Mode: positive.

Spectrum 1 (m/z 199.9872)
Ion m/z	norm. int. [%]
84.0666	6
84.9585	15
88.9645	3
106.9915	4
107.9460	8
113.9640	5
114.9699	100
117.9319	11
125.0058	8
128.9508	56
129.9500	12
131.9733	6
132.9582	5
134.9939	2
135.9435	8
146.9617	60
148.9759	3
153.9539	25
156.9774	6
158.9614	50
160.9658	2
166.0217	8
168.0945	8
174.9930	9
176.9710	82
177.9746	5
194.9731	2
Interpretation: Reads as inorganic or metal-containing ion. It comes off at 627 s.

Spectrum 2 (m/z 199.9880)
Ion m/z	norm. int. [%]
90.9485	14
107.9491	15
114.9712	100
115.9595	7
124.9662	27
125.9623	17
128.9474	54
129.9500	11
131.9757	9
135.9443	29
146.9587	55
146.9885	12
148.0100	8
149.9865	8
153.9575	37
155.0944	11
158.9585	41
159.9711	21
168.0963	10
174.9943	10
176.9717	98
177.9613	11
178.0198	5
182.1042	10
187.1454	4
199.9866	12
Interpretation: Reads as inorganic or metal-containing ion. It comes off at 628 s.

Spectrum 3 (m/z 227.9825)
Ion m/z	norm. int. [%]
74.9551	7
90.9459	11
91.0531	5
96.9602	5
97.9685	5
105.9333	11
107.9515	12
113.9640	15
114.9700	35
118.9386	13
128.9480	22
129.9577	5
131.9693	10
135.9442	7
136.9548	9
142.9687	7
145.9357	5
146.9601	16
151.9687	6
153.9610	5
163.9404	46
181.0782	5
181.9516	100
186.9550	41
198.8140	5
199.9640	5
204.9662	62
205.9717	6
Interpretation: Reads as inorganic or metal-containing ion. It comes off at 628 s.

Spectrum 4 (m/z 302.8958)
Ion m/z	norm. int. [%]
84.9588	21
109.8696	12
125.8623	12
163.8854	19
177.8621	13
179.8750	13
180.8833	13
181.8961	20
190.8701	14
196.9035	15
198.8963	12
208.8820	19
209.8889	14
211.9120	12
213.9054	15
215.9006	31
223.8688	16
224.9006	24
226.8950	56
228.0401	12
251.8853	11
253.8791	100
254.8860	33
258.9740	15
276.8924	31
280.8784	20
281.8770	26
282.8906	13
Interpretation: Reads as inorganic or metal-containing ion. It comes off at 629 s.

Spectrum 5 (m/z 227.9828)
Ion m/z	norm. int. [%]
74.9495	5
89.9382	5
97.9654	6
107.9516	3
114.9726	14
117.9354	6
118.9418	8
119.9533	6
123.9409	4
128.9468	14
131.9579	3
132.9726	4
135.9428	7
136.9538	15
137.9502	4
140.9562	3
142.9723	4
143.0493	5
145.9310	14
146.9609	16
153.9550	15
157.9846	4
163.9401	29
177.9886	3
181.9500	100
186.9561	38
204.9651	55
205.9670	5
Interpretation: Reads as inorganic or metal-containing ion. It comes off at 629 s.

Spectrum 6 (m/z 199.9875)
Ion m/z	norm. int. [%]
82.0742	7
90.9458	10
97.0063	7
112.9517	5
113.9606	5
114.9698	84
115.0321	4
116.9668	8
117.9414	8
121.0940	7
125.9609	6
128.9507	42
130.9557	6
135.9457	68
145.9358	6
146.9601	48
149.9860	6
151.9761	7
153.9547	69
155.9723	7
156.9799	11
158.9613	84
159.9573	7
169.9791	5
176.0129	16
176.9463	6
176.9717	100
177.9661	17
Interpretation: Reads as inorganic or metal-containing ion. It comes off at 629 s.

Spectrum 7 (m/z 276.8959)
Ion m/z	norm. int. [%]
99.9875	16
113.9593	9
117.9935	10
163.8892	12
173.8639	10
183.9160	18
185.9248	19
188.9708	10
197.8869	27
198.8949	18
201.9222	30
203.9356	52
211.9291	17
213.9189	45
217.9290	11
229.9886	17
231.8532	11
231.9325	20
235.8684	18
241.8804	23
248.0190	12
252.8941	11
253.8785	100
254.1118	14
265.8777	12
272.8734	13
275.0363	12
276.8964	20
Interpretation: Reads as inorganic or metal-containing ion. It comes off at 630 s.

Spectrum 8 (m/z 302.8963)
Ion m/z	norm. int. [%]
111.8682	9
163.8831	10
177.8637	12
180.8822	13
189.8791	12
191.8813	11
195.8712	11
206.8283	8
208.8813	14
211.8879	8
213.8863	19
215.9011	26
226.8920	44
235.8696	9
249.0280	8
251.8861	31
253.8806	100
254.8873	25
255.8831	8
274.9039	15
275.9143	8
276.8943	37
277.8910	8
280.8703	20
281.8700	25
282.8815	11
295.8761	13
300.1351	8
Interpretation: Reads as inorganic or metal-containing ion. It comes off at 630 s.

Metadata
Source: Homo sapiens
Instrument: maXis
Preparation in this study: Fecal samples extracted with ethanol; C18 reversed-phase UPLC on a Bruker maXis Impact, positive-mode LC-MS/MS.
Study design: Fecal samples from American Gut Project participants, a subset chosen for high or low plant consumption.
Sample metadata: method: C18 RP-UPLC, Bruker maXis Impact, positive mode; material: feces; extract: ethanol
Data set: AGP high/low plant consumption subset
